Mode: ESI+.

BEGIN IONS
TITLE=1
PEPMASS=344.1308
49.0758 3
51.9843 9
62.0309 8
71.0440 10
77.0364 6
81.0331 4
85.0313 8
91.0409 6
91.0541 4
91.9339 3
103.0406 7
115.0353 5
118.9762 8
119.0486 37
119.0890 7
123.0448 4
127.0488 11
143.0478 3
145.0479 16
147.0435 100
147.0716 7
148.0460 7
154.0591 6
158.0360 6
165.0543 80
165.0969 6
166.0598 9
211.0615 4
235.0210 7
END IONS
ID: Likely formula C15H18O8 ([M+NH4]+, ion C15H22NO8+). This scan alone may not settle the call. Estimated probability 0.89. tR 287 s.
Possible structures for C15H18O8 [M+NH4]+ (probability): Coumaroyl Hexoside, O=C(C=Cc1ccc(O)cc1)OC1OC(CO)C(O)C(O)C1O (0.04); O=C(O)C=Cc1ccccc1OC1OC(CO)C(O)C(O)C1O (0.04); O=C(C=Cc1ccccc1O)OC1OC(CO)C(O)C(O)C1O (0.03); not listed (0.89)
Annotated peaks: m/z 81.0331 C5H5O+; m/z 119.0486 C8H7O+; m/z 147.0435 C9H7O2+ loss of C6H15NO6; m/z 165.0543 C9H9O3+ loss of C6H13NO5

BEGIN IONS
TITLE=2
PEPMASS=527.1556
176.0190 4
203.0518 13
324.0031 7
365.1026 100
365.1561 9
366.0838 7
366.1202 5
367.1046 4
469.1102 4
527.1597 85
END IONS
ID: Likely formula C18H32O16 ([M+Na]+, ion C18H32NaO16+). Class: Organooxygen compounds. Estimated probability 0.79. tR 97 s.
Possible structures for C18H32O16 [M+Na]+ (probability): Melezitose, OCC1OC(OC2C(O)C(CO)OC2(CO)OC2OC(CO)C(O)C(O)C2O)C(O)C(O)C1O (0.30); not listed (0.70)
Annotated peaks: m/z 203.0518 C6H12NaO6+; m/z 365.1026 C12H22NaO11+ loss of C6H10O5; m/z 367.1046 C10H23O14+ loss of C8H9NaO2; m/z 527.1597 C18H32NaO16+ precursor

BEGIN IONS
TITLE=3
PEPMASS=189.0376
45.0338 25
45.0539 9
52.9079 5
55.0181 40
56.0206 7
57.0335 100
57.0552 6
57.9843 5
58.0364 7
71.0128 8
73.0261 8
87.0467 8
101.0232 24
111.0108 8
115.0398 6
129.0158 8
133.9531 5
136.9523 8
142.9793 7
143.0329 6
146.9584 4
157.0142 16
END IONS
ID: Likely formula C7H8O6 ([M+H]+, ion C7H9O6+). This scan alone may not settle the call. Estimated probability 0.82. tR 103 s.
Possible structures for C7H8O6 [M+H]+ (probability): COC(=O)C(O)C1OC(=O)C=C1O (0.07); COC(=O)C1OC(=O)C(O)=C1OC (in silico) (0.05); methyl 5-hydroxy-3,4-dioxooxane-2-carboxylate, COC(=O)C1OCC(O)C(=O)C1=O (0.04); not listed (0.84)
Annotated peaks: m/z 45.0338 C2H5O+ loss of C5H4O5; m/z 55.0181 C3H3O+ loss of C4H6O5; m/z 57.0335 C3H5O+ loss of C4H4O5; m/z 71.0128 C3H3O2+ loss of C4H6O4; m/z 101.0232 C4H5O3+ loss of C3H4O3; m/z 115.0398 C5H7O3+ loss of C2H2O3; m/z 143.0329 C6H7O4+ loss of CH2O2

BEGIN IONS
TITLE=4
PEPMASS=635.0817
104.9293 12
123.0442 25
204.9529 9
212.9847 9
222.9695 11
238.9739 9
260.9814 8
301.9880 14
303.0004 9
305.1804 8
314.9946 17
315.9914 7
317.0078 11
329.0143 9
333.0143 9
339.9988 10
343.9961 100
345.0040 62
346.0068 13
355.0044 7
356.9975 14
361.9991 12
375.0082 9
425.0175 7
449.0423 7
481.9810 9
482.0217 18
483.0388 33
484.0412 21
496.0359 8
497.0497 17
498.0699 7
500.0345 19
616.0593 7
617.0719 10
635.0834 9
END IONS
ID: Formula candidates: C22H23N2O20+ (92% of fragment height). tR 329 s.

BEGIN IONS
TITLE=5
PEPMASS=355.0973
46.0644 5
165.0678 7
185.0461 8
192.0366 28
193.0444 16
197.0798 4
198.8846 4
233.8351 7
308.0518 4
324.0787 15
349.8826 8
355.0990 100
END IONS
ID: Composition C14H20NaO9+; not identified further. This scan alone may not settle the call. tR 197 s.

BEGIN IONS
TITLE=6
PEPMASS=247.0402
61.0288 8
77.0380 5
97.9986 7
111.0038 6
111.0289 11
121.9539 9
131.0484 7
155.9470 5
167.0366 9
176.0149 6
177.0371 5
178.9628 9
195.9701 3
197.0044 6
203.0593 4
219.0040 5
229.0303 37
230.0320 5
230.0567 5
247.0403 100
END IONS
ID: Best ion formula, uncertain: C7H12NaO8+. This scan alone may not settle the call. Estimated probability 0.59. tR 89 s.
Annotated peaks: m/z 61.0288 C2H5O2+ loss of C5H7NaO6; m/z 77.0380 C6H5+ loss of CH7NaO8; m/z 97.9986 C4H2O3+•; m/z 111.0038 C3H4NaO3+ loss of C4H8O5; m/z 111.0289 C2H7O5+ loss of C5H5NaO3; m/z 177.0371 C4H10NaO6+ loss of C3H2O2; m/z 229.0303 C7H10NaO7+ loss of H2O; m/z 247.0403 C7H12NaO8+ precursor

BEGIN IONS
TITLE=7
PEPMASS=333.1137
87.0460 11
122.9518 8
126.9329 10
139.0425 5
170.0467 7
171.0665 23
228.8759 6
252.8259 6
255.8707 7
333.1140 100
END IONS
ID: Best ion formula, uncertain: C12H22NaO9+. Another ion of the same compound would help confirm this. tR 192 s.

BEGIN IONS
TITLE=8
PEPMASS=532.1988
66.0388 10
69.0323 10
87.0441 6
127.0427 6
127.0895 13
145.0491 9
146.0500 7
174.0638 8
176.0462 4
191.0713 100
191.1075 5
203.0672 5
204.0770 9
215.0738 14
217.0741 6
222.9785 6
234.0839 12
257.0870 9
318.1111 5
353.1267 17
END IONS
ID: Likely formula C23H30O13 ([M+NH4]+, ion C23H34NO13+). This scan alone may not settle the call. Estimated probability 0.88. tR 254 s.
Annotated peaks: m/z 69.0323 C4H5O+; m/z 87.0441 C4H7O2+; m/z 145.0491 C6H9O4+; m/z 191.0713 C11H11O3+; m/z 191.1075 C12H15O2+; m/z 215.0738 C16H9N+•; m/z 257.0870 C8H17O9+; m/z 353.1267 C20H19NO5+•

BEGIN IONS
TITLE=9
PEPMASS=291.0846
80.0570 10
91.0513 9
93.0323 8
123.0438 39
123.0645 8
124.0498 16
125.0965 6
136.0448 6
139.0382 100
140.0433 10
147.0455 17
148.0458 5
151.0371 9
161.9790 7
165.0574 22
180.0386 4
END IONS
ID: Tentatively epicatechin, Oc1cc(O)c2c(c1)OC(c1ccc(O)c(O)c1)C(O)C2 or a related isomer (C15H14O6, [M+H]+). This scan alone may not settle the call. Estimated probability 0.52. tR 351 s.
Possible structures for C15H14O6 [M+H]+ (probability): epicatechin, Oc1cc(O)c2c(c1)OC(c1ccc(O)c(O)c1)C(O)C2 (0.24); not listed (0.76)
Annotated peaks: m/z 93.0323 C6H5O+ loss of C9H10O5; m/z 123.0438 C7H7O2+ loss of C8H8O4; m/z 139.0382 C7H7O3+ loss of C8H8O3

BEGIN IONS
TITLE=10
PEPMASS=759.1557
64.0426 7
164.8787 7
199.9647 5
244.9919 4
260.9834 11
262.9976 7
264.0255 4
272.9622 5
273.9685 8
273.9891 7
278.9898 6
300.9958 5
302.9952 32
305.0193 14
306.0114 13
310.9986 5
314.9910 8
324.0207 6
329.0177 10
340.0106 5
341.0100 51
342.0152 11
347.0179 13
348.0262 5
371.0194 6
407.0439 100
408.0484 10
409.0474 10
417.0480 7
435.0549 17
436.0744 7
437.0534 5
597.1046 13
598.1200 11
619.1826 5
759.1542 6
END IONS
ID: Neutral losses: C6H10O5 to 597.1046, C12H20O10 to 435.0549. tR 373 s.

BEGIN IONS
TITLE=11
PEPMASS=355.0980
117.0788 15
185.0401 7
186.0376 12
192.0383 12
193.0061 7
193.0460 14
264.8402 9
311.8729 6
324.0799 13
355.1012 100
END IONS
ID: Best ion formula, uncertain: C14H20NaO9+. Estimated probability 0.65. tR 196 s.
Possible structures for C14H20O9 [M+Na]+ (probability): COc1ccc(O)c(OC2OC(CO)C(O)C(O)C2O)c1OC (0.23); Leonuriside A, COc1cc(O)cc(OC)c1OC1OC(CO)C(O)C(O)C1O (0.12); Koaburaside, COc1cc(OC2OC(CO)C(O)C(O)C2O)cc(OC)c1O (0.07); COc1c(OC2OC(CO)C(O)C(O)C2O)ccc(CO)c1O (0.04); not listed (0.54)
Annotated peaks: m/z 192.0383 C8H9NaO4+•; m/z 193.0460 C8H10NaO4+ loss of C6H10O5; m/z 324.0799 C13H17NaO8+•; m/z 355.1012 C14H20NaO9+ precursor

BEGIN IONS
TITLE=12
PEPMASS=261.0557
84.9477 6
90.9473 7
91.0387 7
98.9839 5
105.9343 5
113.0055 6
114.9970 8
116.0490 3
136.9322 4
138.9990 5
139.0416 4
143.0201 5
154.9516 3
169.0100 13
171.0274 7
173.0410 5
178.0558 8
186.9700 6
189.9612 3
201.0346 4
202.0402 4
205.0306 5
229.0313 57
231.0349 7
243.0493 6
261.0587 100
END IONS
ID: Best ion formula, uncertain: C8H14NaO8+. This spectrum alone may not be enough to confirm it. Estimated probability 0.62. tR 81 s.
Possible structures for C8H14O8 [M+Na]+ (probability): COC1(C(=O)O)OC(CO)C(O)C(O)C1O (0.13); mucic acid dimethyl ester, COC(=O)C(O)C(O)C(O)C(O)C(=O)OC (0.03); not listed (0.84)
Annotated peaks: m/z 91.0387 C3H7O3+ loss of C5H7NaO5; m/z 138.9990 C4H4NaO4+ loss of C4H10O4; m/z 169.0100 C5H6NaO5+ loss of C3H8O3; m/z 171.0274 C7H7O5+ loss of CH7NaO3; m/z 173.0410 C5H10NaO5+ loss of C3H4O3; m/z 205.0306 C5H10NaO7+ loss of C3H4O; m/z 229.0313 C7H10NaO7+ loss of CH4O; m/z 261.0587 C8H14NaO8+ precursor

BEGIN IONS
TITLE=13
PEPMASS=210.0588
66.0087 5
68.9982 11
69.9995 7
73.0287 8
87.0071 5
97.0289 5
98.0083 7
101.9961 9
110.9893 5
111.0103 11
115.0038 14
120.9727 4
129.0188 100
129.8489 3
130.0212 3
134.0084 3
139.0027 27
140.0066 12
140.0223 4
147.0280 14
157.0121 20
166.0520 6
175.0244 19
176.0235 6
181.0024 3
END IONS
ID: Likely Citric acid, O=C(O)CC(O)(CC(=O)O)C(=O)O (C6H8O7, [M+NH4]+). Class: Carboxylic acids and derivatives. Estimated probability 0.80. tR 126 s.
Possible structures for C6H8O7 [M+NH4]+ (probability): Citric acid, O=C(O)CC(O)(CC(=O)O)C(=O)O (0.80); not listed (0.20)
Annotated peaks: m/z 73.0287 C3H5O2+ loss of C3H7NO5; m/z 87.0071 C3H3O3+ loss of C3H9NO4; m/z 97.0289 C5H5O2+ loss of CH7NO5; m/z 129.0188 C5H5O4+ loss of CH7NO3; m/z 147.0280 C5H7O5+ loss of CH5NO2; m/z 157.0121 C6H5O5+ loss of 2 H2O + NH3; m/z 175.0244 C6H7O6+ loss of H2O + NH3

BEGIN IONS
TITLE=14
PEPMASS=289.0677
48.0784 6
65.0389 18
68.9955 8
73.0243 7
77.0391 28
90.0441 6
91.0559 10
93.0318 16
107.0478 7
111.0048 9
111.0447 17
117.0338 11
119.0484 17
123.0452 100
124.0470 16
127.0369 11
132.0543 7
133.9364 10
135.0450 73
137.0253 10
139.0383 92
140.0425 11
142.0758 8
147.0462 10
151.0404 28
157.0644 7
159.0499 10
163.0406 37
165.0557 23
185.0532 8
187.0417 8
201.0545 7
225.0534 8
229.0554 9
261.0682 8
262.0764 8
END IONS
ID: Composition C15H13O6+; not identified further. This scan alone may not settle the call. tR 360 s.

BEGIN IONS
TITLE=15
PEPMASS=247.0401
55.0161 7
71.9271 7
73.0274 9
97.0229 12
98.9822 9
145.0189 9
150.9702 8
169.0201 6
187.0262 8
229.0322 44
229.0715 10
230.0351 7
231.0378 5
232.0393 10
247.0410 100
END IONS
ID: Best ion formula, uncertain: C7H12NaO8+. This scan alone may not settle the call. tR 89 s.

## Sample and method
Source: Nepenthes x ventrata
Instrument: Bruker Daltonics maXis series
Sample: extract: polar (methanol buffer); material: leaf blade; time: 72 h; method: diluted 1:10 injection, positive mode; treatment: untreated (no prey)
Dataset: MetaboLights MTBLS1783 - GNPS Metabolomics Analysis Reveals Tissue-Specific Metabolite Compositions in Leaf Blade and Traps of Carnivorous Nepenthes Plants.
